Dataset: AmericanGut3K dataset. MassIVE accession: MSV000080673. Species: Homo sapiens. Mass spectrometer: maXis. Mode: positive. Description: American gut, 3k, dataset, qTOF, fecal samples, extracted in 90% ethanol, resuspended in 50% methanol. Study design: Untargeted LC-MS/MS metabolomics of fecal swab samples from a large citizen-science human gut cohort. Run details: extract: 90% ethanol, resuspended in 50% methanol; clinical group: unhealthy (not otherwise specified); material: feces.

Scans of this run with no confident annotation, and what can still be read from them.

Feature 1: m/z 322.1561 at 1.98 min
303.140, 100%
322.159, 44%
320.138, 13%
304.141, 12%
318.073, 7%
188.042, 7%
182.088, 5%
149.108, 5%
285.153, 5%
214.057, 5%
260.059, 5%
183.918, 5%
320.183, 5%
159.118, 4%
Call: Ion formula probably C19H20N3O2+. A better scan would help confirm this.

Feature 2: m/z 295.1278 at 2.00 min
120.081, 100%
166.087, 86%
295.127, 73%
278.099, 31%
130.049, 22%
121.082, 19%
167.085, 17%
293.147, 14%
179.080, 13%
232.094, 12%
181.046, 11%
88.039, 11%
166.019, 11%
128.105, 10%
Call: Tentatively Glutamylphenylalanine, NC(CCC(=O)NC(Cc1ccccc1)C(=O)O)C(=O)O (C14H18N2O5, [M+H]+). Likely class: Carboxylic acids and derivatives.
Candidates for C14H18N2O5 [M+H]+, with the chance of each: 0.58 Glutamylphenylalanine, NC(CCC(=O)NC(Cc1ccccc1)C(=O)O)C(=O)O; 0.06 COC(=O)NCCC(=O)NC(Cc1ccccc1)C(=O)O; 0.36 not listed
Peak formulas, by exact mass: 88.039 C3H6NO2+; 120.081 C8H10N+ loss of C6H9NO5; 128.105 C7H14NO+ loss of C7H5NO4; 130.049 C5H8NO3+ loss of C9H11NO2; 166.087 C9H12NO2+ loss of C5H7NO3; 167.085 C13H11+ loss of CH8N2O5; 179.080 C9H11N2O2+ loss of C5H8O3; 232.094 C13H14NO3+ loss of CH5NO2; 278.099 C14H16NO5+ loss of NH3; 295.127 precursor

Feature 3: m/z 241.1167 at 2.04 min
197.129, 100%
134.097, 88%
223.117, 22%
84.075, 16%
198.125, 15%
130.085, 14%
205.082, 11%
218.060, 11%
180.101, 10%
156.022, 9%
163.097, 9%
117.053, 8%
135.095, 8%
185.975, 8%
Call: Likely formula C11H16N2O4 ([M+H]+, ion C11H17N2O4+). Likely class: Carboxylic acids and derivatives. A better scan would help confirm this.
Candidates for C11H16N2O4 [M+H]+, with the chance of each: 0.11 NC(CCCCn1cccc1C(=O)O)C(=O)O (in silico); 0.89 not listed
Peak formulas, by exact mass: 117.053 C5H9O3+ loss of C6H8N2O; 130.085 C6H12NO2+ loss of C5H5NO2; 134.097 C9H12N+ loss of C2H5NO4; 180.101 C10H14NO2+ loss of CH3NO2; 197.129 C10H17N2O2+ loss of CO2

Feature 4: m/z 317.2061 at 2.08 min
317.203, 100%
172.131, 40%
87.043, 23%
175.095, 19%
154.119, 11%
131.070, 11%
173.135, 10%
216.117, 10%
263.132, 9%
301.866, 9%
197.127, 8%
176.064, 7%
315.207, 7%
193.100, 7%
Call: The ion is C15H29N2O5+. A better scan would help confirm this.

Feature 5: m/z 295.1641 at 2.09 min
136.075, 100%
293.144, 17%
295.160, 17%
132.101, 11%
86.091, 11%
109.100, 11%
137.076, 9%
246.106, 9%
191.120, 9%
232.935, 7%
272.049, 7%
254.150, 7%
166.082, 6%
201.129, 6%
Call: Tentatively H-Tyr-Ile-OH, CCC(C)C(NC(=O)C(N)Cc1ccc(O)cc1)C(=O)O or a related isomer (C15H22N2O4, [M+H]+). Likely class: Carboxylic acids and derivatives.
Candidates for C15H22N2O4 [M+H]+, with the chance of each: 0.15 H-Tyr-Ile-OH, CCC(C)C(NC(=O)C(N)Cc1ccc(O)cc1)C(=O)O; 0.04 H-Tyr-Leu-OH, CC(C)CC(NC(=O)C(N)Cc1ccc(O)cc1)C(=O)O; 0.81 not listed
Peak formulas, by exact mass: 109.100 C8H13+ loss of C7H10N2O4; 132.101 C6H14NO2+ loss of C9H9NO2; 136.075 C8H10NO+ loss of C7H13NO3; 295.160 precursor

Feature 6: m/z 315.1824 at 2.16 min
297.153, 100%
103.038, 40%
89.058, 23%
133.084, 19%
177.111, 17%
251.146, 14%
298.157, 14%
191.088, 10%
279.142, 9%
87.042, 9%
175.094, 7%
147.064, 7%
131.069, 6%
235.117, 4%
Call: Probably not a sample metabolite as such: magnesium adduct ion, MgC15H31O3S+.

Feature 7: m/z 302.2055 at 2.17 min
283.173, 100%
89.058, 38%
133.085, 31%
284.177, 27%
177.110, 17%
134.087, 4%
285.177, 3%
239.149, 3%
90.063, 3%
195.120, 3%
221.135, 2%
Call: Probably not a sample metabolite as such: magnesium adduct ion, MgC16H31O2Na+.

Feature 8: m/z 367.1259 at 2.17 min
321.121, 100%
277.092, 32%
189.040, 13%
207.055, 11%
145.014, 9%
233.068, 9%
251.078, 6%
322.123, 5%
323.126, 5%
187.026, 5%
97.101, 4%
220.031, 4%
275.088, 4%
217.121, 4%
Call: Likely formula C20H18N2O5 ([M+H]+, ion C20H19N2O5+). A better scan would help confirm this.
Peak formulas, by exact mass: 207.055 C13H7N2O+ loss of C7H12O4; 233.068 C15H9N2O+ loss of C5H10O4; 251.078 C15H11N2O2+ loss of C5H8O3; 275.088 C15H15O5+ loss of C5H4N2; 321.121 C19H17N2O3+ loss of CH2O2
